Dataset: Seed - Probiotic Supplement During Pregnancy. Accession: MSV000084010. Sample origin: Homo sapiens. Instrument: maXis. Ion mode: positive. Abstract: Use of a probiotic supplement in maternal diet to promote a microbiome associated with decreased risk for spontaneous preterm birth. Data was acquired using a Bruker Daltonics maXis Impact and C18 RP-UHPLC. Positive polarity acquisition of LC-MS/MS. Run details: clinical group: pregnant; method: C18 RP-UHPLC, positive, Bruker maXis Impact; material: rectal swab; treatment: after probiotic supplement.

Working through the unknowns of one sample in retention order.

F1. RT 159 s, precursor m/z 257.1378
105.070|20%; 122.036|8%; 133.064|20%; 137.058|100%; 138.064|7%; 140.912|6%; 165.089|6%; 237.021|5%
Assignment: Tentatively 2-[4-(3-Hydroxypropyl)-2-methoxyphenoxy]-1,3-propanediol, COc1cc(CCCO)ccc1OC(CO)CO (C13H20O5, [M+H]+).
Ranked candidates for C13H20O5 [M+H]+: 2-[4-(3-Hydroxypropyl)-2-methoxyphenoxy]-1,3-propanediol, COc1cc(CCCO)ccc1OC(CO)CO 62%; something else 38%
Peak formulas, by exact mass: 165.089 C10H13O2+ (loss of C3H8O3); 137.058 C8H9O2+; 133.064 C9H9O+; 105.070 C8H9+

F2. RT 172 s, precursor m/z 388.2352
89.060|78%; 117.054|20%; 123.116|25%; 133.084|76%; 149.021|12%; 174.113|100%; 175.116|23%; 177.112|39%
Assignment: Fragments with one fitting formula: 117.054 C5H9O3+, 89.060 C4H9O2+. No confident formula. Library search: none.

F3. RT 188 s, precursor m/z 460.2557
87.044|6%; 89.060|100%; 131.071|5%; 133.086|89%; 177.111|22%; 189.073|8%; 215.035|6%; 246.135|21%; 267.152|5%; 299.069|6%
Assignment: Fragments with one fitting formula: 89.060 C4H9O2+, 87.044 C4H7O2+. No confident formula. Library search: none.

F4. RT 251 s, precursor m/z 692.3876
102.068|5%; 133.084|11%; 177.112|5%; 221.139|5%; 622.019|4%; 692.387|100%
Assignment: Ion formula probably C33H58NO14+.

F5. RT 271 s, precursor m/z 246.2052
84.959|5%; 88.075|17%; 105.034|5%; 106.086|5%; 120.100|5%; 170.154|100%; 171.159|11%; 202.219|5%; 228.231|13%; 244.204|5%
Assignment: Ion C13H28NO3+, likely [M+H]+ of C13H27NO3; structure open.
Peak formulas, by exact mass: 202.219 C12H28NO+ (loss of CO2); 170.154 C10H20NO+ (loss of C3H8O2); 120.100 C5H14NO2+; 106.086 C4H12NO2+; 88.075 C4H10NO+

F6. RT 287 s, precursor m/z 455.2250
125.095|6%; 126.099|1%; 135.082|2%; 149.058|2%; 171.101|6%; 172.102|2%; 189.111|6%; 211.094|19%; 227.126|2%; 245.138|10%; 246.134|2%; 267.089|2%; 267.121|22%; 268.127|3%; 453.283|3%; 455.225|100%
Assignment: Ion formula probably C21H36NaO9+.
Peak formulas, by exact mass: 455.225 C21H36NaO9+ precursor; 211.094 C9H16NaO4+; 189.111 C9H17O4+; 149.058 C7H10NaO2+; 135.082 C9H11O+

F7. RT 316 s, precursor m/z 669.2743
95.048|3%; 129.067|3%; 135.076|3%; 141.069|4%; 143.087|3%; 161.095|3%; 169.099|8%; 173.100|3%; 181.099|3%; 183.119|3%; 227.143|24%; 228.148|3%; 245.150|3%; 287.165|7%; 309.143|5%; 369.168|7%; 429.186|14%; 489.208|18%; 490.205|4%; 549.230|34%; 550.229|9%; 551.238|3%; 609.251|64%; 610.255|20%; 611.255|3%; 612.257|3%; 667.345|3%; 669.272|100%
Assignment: Ion C30H46NaO15+, likely [M+Na]+ of C30H46O15; structure open. This scan alone may not settle the call.
Peak formulas, by exact mass: 669.272 C30H46NaO15+ precursor; 609.251 C28H42NaO13+ (loss of C2H4O2); 489.208 C24H34NaO9+; 429.186 C22H30NaO7+; 369.168 C20H26NaO5+; 245.150 C14H22NaO2+; 183.119 C14H15+; 143.087 C11H11+

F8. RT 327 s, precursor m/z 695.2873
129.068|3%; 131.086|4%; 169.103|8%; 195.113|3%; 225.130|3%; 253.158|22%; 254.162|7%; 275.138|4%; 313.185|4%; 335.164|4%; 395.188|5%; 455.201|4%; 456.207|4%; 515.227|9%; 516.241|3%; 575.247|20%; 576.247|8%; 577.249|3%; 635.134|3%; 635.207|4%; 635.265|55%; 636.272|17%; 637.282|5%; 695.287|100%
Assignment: Neutral losses: C2H4O2 to 635.265, C6H12O6 to 515.227. Formula candidates: C29H47N2O17+ (score 0.09, explains 97%). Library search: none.
